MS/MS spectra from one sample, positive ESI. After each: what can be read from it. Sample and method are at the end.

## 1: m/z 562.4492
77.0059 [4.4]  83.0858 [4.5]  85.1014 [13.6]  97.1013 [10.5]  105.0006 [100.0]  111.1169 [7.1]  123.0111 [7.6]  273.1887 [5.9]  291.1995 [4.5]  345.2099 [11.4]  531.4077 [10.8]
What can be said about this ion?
C31H64NO5S+; most likely C31H60O5S as [M+NH4]+. No structure assigned. Class: Carboxylic acids and derivatives. Estimated probability 0.84. RT 625 s.
Peak assignments: 531.4077 C30H59O5S+ loss of CH5N | 291.1995 C15H31O3S+ | 273.1887 C15H29O2S+ | 123.0111 C3H7O3S+ | 111.1169 C8H15+ | 105.0006 C3H5O2S+ | 97.1013 C7H13+ | 85.1014 C6H13+ | 83.0858 C6H11+ | 77.0059 C2H5OS+

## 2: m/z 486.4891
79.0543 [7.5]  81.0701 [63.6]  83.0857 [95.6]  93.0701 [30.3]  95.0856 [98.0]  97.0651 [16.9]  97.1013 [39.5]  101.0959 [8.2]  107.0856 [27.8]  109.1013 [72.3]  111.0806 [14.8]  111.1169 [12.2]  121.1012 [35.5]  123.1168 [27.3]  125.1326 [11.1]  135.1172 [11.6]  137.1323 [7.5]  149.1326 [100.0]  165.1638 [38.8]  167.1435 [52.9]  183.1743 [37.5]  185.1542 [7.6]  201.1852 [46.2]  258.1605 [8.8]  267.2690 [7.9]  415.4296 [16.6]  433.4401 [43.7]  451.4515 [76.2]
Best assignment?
Ion formula probably C30H64NO3+. Estimated probability 0.83. RT 623 s.
Peak assignments: 451.4515 C30H59O2+ loss of H2O + NH3 | 433.4401 C30H57O+ loss of 2 H2O + NH3 | 415.4296 C30H55+ loss of H9NO3 | 267.2690 C18H35O+ | 201.1852 C12H25O2+ | 185.1542 C11H21O2+ | 183.1743 C12H23O+ | 167.1435 C11H19O+ | 165.1638 C12H21+ | 149.1326 C11H17+ | 137.1323 C10H17+ | 135.1172 C10H15+ | 125.1326 C9H17+ | 123.1168 C9H15+ | 121.1012 C9H13+ | 111.1169 C8H15+ | 111.0806 C7H11O+ | 109.1013 C8H13+ | 107.0856 C8H11+ | 101.0959 C6H13O+ | 97.1013 C7H13+ | 97.0651 C6H9O+ | 95.0856 C7H11+ | 93.0701 C7H9+ | 83.0857 C6H11+ | 81.0701 C6H9+ | 79.0543 C6H7+

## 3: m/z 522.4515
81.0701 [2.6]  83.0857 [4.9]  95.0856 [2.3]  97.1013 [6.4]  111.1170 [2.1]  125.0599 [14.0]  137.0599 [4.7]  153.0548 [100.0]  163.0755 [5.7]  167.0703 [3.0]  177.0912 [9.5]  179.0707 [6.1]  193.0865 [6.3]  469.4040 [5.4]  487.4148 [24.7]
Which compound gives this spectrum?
Neutral losses: H2O + NH3 to 487.4148. Fragments with one fitting formula: 153.0548 C8H9O3+, 125.0599 C7H9O2+, 97.1013 C7H13+. RT 633 s.

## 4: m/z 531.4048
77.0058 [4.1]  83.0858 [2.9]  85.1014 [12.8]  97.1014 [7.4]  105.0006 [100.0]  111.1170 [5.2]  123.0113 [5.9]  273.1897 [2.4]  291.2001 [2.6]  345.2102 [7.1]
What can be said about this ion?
Ion formula probably C33H55O5+. Another ion of the same compound would help confirm this. Much of the strong signal is not assigned to this ion. RT 632 s.

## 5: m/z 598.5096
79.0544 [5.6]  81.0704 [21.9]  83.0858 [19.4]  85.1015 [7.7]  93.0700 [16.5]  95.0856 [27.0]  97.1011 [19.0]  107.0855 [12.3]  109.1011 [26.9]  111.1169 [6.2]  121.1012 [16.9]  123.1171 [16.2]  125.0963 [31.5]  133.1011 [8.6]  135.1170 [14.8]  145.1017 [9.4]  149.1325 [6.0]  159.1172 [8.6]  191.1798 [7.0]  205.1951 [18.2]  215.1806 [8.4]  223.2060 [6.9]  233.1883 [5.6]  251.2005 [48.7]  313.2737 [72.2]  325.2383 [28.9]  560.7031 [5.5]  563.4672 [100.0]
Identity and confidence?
Fragments with one fitting formula: 159.1172 C12H15+, 149.1325 C11H17+, 145.1017 C11H13+, 135.1170 C10H15+, 133.1011 C10H13+, 125.0963 C8H13O+, 123.1171 C9H15+, 121.1012 C9H13+, 111.1169 C8H15+, 109.1011 C8H13+, 107.0855 C8H11+, 97.1011 C7H13+, 95.0856 C7H11+, 93.0700 C7H9+, 85.1015 C6H13+, 83.0858 C6H11+, 81.0704 C6H9+, 79.0544 C6H7+. RT 635 s.

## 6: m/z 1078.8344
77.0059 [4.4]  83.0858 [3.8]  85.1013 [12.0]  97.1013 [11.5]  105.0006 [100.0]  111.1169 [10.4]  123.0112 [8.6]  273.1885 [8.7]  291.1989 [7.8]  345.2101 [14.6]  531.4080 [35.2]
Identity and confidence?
Tentatively CCCCCCCCCCCCOC(=O)CCSCCC(=O)OCCCCCCC(O)CCCCC or a related isomer (C30H58O5S, [2M+NH4]+). Another ion of the same compound would help confirm this. Estimated probability 0.69. RT 627 s.
Peak assignments: 345.2101 C18H33O4S+ | 291.1989 C15H31O3S+ | 273.1885 C15H29O2S+ | 123.0112 C3H7O3S+ | 111.1169 C8H15+ | 105.0006 C3H5O2S+ | 97.1013 C7H13+ | 85.1013 C6H13+ | 77.0059 C2H5OS+

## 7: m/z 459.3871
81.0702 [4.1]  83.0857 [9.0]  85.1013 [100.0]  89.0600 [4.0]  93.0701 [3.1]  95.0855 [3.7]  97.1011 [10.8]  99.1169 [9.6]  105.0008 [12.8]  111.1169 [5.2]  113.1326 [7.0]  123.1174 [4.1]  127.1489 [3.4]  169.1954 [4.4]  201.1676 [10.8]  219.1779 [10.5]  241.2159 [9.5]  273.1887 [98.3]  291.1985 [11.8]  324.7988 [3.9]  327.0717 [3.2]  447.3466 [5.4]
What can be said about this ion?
Candidate ion formulas, none certain: C27H55O3S+ (score 0.66, explains 94%). The first would be C27H54O3S as [M+H]+. Assuming C27H55O3S+: fragment formulas: 291.1985 C15H31O3S+, 273.1887 C15H29O2S+, 241.2159 C15H29O2+, 219.1779 C12H27OS+, 201.1676 C12H25S+, 169.1954 C12H25+, 123.1174 C9H15+, 113.1326 C8H17+, 111.1169 C8H15+, 105.0008 C3H5O2S+, 99.1169 C7H15+, 97.1011 C7H13+, 85.1013 C6H13+, 83.0857 C6H11+, 81.0702 C6H9+. RT 623 s.

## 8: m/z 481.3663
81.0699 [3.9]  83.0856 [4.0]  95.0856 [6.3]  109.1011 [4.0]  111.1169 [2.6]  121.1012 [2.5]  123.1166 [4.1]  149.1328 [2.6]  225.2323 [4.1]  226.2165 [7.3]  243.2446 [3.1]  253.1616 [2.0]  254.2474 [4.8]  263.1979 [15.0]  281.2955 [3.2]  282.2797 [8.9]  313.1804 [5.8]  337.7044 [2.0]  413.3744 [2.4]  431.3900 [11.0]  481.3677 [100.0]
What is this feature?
Ion formula probably C30H50NaO3+. Another ion of the same compound would help confirm this. RT 623 s.

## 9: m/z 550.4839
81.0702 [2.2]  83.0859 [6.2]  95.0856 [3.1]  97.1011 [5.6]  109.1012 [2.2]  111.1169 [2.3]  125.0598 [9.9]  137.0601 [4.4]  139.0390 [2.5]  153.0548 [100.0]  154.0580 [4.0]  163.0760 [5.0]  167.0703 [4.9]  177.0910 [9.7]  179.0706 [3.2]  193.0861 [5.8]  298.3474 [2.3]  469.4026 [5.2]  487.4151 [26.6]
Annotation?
Ion formula probably C34H64NO4+. Estimated probability 0.76. RT 631 s.
Peak assignments: 487.4151 C32H55O3+ loss of C2H9NO | 193.0861 C11H13O3+ | 177.0910 C11H13O2+ | 167.0703 C9H11O3+ | 163.0760 C10H11O2+ | 153.0548 C8H9O3+ | 137.0601 C8H9O2+ | 125.0598 C7H9O2+ | 97.1011 C7H13+ | 83.0859 C6H11+

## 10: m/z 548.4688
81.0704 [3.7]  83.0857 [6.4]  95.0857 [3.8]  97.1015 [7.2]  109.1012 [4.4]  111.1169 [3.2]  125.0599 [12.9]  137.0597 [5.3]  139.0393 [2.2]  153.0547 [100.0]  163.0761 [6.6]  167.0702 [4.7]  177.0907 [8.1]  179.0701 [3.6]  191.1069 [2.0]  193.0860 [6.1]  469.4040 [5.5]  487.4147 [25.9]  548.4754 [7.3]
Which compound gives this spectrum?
Fragments with one fitting formula: 153.0547 C8H9O3+, 125.0599 C7H9O2+, 97.1015 C7H13+, 83.0857 C6H11+. RT 633 s.

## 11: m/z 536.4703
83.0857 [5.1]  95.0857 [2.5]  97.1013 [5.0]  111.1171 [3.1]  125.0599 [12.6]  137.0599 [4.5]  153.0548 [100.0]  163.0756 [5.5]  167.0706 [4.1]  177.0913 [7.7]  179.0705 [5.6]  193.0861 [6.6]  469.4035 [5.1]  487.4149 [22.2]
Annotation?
Fragments with one fitting formula: 153.0548 C8H9O3+, 125.0599 C7H9O2+, 83.0857 C6H11+. RT 631 s.

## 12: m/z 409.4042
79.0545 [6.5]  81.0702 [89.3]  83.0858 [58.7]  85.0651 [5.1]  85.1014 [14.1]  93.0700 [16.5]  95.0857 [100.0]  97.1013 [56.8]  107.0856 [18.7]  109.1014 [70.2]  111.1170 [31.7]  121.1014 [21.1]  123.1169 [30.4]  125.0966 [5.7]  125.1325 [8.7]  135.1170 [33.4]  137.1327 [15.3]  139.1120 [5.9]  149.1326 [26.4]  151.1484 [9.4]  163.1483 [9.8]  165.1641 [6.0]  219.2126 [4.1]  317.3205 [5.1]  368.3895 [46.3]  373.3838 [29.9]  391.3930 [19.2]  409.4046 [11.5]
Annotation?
C27H53O2+; most likely C27H52O2 as [M+H]+. No structure assigned. A better scan would help confirm this. Estimated probability 0.84. RT 623 s.
Peak assignments: 409.4046 C27H53O2+ (precursor) | 391.3930 C27H51O+ loss of H2O | 373.3838 C27H49+ loss of 2 H2O | 165.1641 C12H21+ | 163.1483 C12H19+ | 151.1484 C11H19+ | 149.1326 C11H17+ | 139.1120 C9H15O+ | 137.1327 C10H17+ | 135.1170 C10H15+ | 125.1325 C9H17+ | 125.0966 C8H13O+ | 123.1169 C9H15+ | 121.1014 C9H13+ | 111.1170 C8H15+ | 109.1014 C8H13+ | 107.0856 C8H11+ | 97.1013 C7H13+ | 95.0857 C7H11+ | 93.0700 C7H9+ | 85.1014 C6H13+ | 85.0651 C5H9O+ | 83.0858 C6H11+ | 81.0702 C6H9+ | 79.0545 C6H7+

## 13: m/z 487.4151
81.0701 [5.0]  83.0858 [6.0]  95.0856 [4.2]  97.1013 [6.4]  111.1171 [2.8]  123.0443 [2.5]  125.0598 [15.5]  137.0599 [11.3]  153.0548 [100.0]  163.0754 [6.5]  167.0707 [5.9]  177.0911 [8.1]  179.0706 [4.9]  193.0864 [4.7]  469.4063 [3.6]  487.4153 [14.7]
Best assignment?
Ion formula probably C32H55O3+. Estimated probability 0.84. RT 633 s.
Peak assignments: 487.4153 C32H55O3+ (precursor) | 193.0864 C11H13O3+ | 179.0706 C10H11O3+ | 177.0911 C11H13O2+ | 167.0707 C9H11O3+ | 163.0754 C10H11O2+ | 153.0548 C8H9O3+ | 137.0599 C8H9O2+ | 125.0598 C7H9O2+ | 97.1013 C7H13+ | 95.0856 C7H11+ | 83.0858 C6H11+ | 81.0701 C6H9+

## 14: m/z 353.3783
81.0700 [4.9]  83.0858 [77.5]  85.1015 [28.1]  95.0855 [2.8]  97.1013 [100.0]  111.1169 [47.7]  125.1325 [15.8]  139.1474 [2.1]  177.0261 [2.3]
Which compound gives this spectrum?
C24H49O+; most likely C24H48O as [M+H]+. No structure assigned. Class: Fatty Acyls. Estimated probability 0.85. RT 633 s.
Peak assignments: 125.1325 C9H17+ | 111.1169 C8H15+ | 97.1013 C7H13+ | 85.1015 C6H13+ | 83.0858 C6H11+ | 81.0700 C6H9+

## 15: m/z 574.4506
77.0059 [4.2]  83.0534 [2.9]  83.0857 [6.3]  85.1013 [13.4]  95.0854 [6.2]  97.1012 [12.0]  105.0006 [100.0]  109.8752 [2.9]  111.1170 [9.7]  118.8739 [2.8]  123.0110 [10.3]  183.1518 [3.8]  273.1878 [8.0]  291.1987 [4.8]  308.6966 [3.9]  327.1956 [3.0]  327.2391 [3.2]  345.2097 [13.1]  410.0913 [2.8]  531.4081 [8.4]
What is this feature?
Ion formula probably C32H64NO5S+. Estimated probability 0.83. RT 628 s.
Peak assignments: 531.4081 C30H59O5S+ loss of C2H5N | 345.2097 C18H33O4S+ | 291.1987 C15H31O3S+ | 273.1878 C15H29O2S+ | 123.0110 C3H7O3S+ | 111.1170 C8H15+ | 105.0006 C3H5O2S+ | 97.1012 C7H13+ | 95.0854 C7H11+ | 85.1013 C6H13+ | 83.0857 C6H11+ | 77.0059 C2H5OS+

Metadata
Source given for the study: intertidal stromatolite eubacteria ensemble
Acquired on: Q Exactive
Preparation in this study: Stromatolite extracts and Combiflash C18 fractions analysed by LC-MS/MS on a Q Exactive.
Run details: setting: intertidal pool
Dataset: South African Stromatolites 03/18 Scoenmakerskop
